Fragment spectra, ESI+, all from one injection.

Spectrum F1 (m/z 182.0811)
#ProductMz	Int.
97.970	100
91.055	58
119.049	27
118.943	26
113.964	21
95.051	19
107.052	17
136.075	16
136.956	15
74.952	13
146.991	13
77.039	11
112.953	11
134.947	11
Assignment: Ion C9H12NO3+, likely [M+H]+ of C9H11NO3; structure open. Some main peaks are unassigned, so the spectrum may be mixed. RT 37 s.

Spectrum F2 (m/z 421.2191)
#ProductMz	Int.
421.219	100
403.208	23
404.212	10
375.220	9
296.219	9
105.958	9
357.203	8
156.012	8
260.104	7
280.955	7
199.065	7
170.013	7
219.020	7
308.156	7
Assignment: Tentative composition C21H34NaO7+. A better scan would help confirm this. RT 173 s.

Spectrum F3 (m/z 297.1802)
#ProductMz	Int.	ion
297.180	100	C15H25N2O4+ precursor
197.128	74	C10H17N2O2+
97.076	40	C5H9N2+
91.056	15
136.075	14	C8H10NO+
151.124	8	C9H15N2+
198.133	8
156.037	8
98.979	7
124.100	6
110.094	6
106.068	6
134.111	6
179.116	6	C10H15N2O+
Assignment: Tentative composition C15H25N2O4+. A better scan would help confirm this. RT 176 s.

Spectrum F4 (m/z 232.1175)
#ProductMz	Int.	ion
87.044	100	C4H7O2+
130.087	85	C6H12NO2+
88.077	37
172.095	26	C8H14NO3+ (C2H4O2 lost)
88.046	25
168.955	18
112.076	17	C6H10NO+
89.068	14
106.088	14
104.049	13	C7H6N+
160.912	13
187.047	12
86.061	12
137.062	11
Assignment: [M+H]+ of C10H17NO5; best candidate, uncertain: 2-[acetyl(2-acetyloxyethyl)amino]ethyl acetate, CC(=O)OCCN(CCOC(C)=O)C(C)=O. RT 183 s.
Candidates for C10H17NO5 [M+H]+, with the chance of each: 2-[acetyl(2-acetyloxyethyl)amino]ethyl acetate, CC(=O)OCCN(CCOC(C)=O)C(C)=O 0.66; not listed 0.34

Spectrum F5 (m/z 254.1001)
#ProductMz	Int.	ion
172.096	100	C8H14NO3+ (C2H3NaO2 lost)
87.045	99	C4H7O2+
173.101	33
112.075	31	C6H10NO+
122.076	15
86.063	14
185.926	13
114.051	11	C3H9NNaO2+
88.047	11
137.992	11
113.975	11
187.101	10
250.107	10
143.979	9
Assignment: Tentative composition C10H17NNaO5+. RT 184 s.
Candidates for C10H17NO5 [M+Na]+, with the chance of each: 2-[acetyl(2-acetyloxyethyl)amino]ethyl acetate, CC(=O)OCCN(CCOC(C)=O)C(C)=O 0.40; not listed 0.60

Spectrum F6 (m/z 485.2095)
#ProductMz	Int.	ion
172.097	100	C8H14NO3+
254.100	52
173.099	11
194.078	7	C8H13NNaO3+
255.103	7
87.044	4	C4H7O2+
174.102	3
Assignment: Tentative composition C20H34N2NaO10+. Class: Carboxylic acids and derivatives. RT 184 s.

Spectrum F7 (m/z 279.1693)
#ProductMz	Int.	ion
120.081	100	C8H10N+
103.055	54	C8H7+
163.027	18
84.958	17
205.042	13
218.929	12
161.013	12
183.147	12
88.968	12
185.073	11
221.892	11
114.958	11
142.987	11
197.036	11
Assignment: Ion C15H23N2O3+, likely [M+H]+ of C15H22N2O3; structure open. RT 203 s.

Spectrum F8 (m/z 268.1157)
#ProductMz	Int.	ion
101.060	100	C5H9O2+
186.112	50	C9H16NO3+ (C2H3NaO2 lost)
87.045	37	C4H7O2+
102.063	23
172.097	23	C8H14NO3+ (C3H5NaO2 lost)
173.103	17
112.073	14	C4H11NNaO+
184.882	11
88.047	11
173.073	9
134.067	8
153.065	8
224.131	8
226.114	8
Assignment: Tentative composition C11H19NNaO5+. This ion alone may not settle the call. RT 217 s.

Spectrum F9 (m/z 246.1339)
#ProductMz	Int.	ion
101.060	100	C5H9O2+
130.086	44	C6H12NO2+
87.044	33	C4H7O2+
172.098	19
186.110	18
105.067	14
93.071	11	C7H9+
131.973	10
136.992	10
142.070	10
77.037	9	C6H5+
161.938	9
106.084	9
149.010	9
Assignment: Tentative composition C11H20NO5+. RT 218 s.

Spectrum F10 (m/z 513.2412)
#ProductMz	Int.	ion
186.113	100	C9H16NO3+
172.097	70	C8H14NO3+
268.116	64
101.062	20
187.116	9
208.094	8	C9H15NNaO3+
87.047	8
173.102	7
194.082	6	C10H12NO3+
145.021	5	C2H6N2NaO4+
269.118	4
327.222	4
185.162	4
227.003	4
Assignment: Tentative composition C22H38N2NaO10+. RT 219 s.

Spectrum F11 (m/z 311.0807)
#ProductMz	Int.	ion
156.077	100	C6H10N3O2+ from *Nc1cc(OC)nc(OC)n1
108.044	60	C6H6NO+
156.011	32	C6H6NO2S+ from *S(=O)(=O)c1ccc(N)cc1
92.050	20	C6H6N+ from *c1ccc(N)cc1
311.079	19	C12H15N4O4S+ precursor
173.059	18
245.104	17	C12H13N4O2+ (H2O2S lost)
154.061	14	C6H8N3O2+ from *Nc1cc(OC)nc(OC)n1
218.023	13	C6H8N3O4S+ from *S(=O)(=O)Nc1cc(OC)nc(OC)n1
230.079	10
127.050	7	C5H7N2O2+
141.055	5	C7H9O3+
99.055	5	C4H7N2O+
157.079	4
Assignment: Likely Sulfadimethoxine, COc1cc(NS(=O)(=O)c2ccc(N)cc2)nc(OC)n1 (C12H14N4O4S, [M+H]+). Class: Benzene and substituted derivatives. RT 257 s.
Candidates for C12H14N4O4S [M+H]+, with the chance of each: Sulfadimethoxine, COc1cc(NS(=O)(=O)c2ccc(N)cc2)nc(OC)n1 0.77; sulphamoprine, COc1cc(OC)nc(NS(=O)(=O)c2ccc(N)cc2)n1 0.09; Sulfadoxine, COc1ncnc(NS(=O)(=O)c2ccc(N)cc2)c1OC 0.05; not listed 0.09

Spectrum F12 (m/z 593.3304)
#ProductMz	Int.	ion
468.250	100
593.331	82	C33H45N4O6+ precursor
345.179	74	C19H25N2O4+
470.262	39	C26H36N3O5+
469.250	37	C30H33N2O3+
471.266	18
346.184	18
180.103	10	C10H14NO2+
344.173	9	C22H22N3O+
347.185	9
166.089	6
285.158	5	C17H21N2O2+
591.319	5
554.251	5
Assignment: [M+H]+ of C33H44N4O6; best candidate, uncertain: Urobilinogen, CCC1=C(C)C(Cc2[nH]c(Cc3[nH]c(CC4NC(=O)C(C)=C4CC)c(C)c3CCC(=O)O)c(CCC(=O)O)c2C)NC1=O. Class: Tetrapyrroles and derivatives. RT 259 s.
Candidates for C33H44N4O6 [M+H]+, with the chance of each: Urobilinogen, CCC1=C(C)C(Cc2[nH]c(Cc3[nH]c(CC4NC(=O)C(C)=C4CC)c(C)c3CCC(=O)O)c(CCC(=O)O)c2C)NC1=O 0.57; CCC=C(C)C(Cc1[nH]c(C=C2N=C(CC3NC(=O)C(C)=C3CC)C(C)=C2CCC(=O)O)c(CCC(=O)O)c1C)NC=O 0.04; CCC1=C(C)C(Cc2[nH]c(Cc3[nH]c(CC4NC(=O)C(CC)=C4C)c(C)c3CCC(=O)O)c(CCC(=O)O)c2C)NC1=O 0.04; not listed 0.35

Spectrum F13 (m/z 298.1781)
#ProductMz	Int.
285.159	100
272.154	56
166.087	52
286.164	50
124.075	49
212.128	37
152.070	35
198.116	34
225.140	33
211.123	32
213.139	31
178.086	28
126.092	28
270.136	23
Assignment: No confident formula. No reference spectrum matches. RT 264 s.

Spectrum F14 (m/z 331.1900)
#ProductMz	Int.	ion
159.080	100	C11H11O+
203.108	100	C13H15O2+
313.181	56	C20H25O3+ (H2O lost)
267.172	33	C19H23O+ (CH2O2 + H2O lost)
225.127	28	C16H17O+
133.063	25	C9H9O+
215.107	23	C14H15O2+
185.096	23	C13H13O+
160.081	21
211.111	21	C15H15O+
237.161	16
195.111	16
133.101	16	C10H13+
158.107	15
Assignment: [M+H]+ of C20H26O4; probably 15-Hydroxy-7-oxodehydroabietic acid, CC(C)(O)c1ccc2c(c1)C(=O)CC1C(C)(C(=O)O)CCCC21C or a near isomer. Class: Prenol lipids. RT 308 s.
Candidates for C20H26O4 [M+H]+, with the chance of each: 15-Hydroxy-7-oxodehydroabietic acid, CC(C)(O)c1ccc2c(c1)C(=O)CC1C(C)(C(=O)O)CCCC21C 0.44; CC(CO)c1ccc2c(c1)C(=O)CC1C(C)(C(=O)O)CCCC21C (in silico) 0.03; not listed 0.53

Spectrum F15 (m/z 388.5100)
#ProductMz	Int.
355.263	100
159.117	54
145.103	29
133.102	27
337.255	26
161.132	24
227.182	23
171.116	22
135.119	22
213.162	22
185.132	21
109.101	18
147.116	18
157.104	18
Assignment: Low-mass fragments fit 159.117 C12H15+, 147.116 C11H15+, 133.102 C10H13+. No confident formula. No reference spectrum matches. RT 311 s.

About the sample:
Listed for the study as a whole: Homo sapiens, Rattus norvegicus
Acquired on: maXis
Preparation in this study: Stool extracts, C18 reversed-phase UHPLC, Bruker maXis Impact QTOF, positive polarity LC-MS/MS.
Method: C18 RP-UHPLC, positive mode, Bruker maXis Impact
Material: stool
Data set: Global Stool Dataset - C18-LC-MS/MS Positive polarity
Tags: Stool
Repository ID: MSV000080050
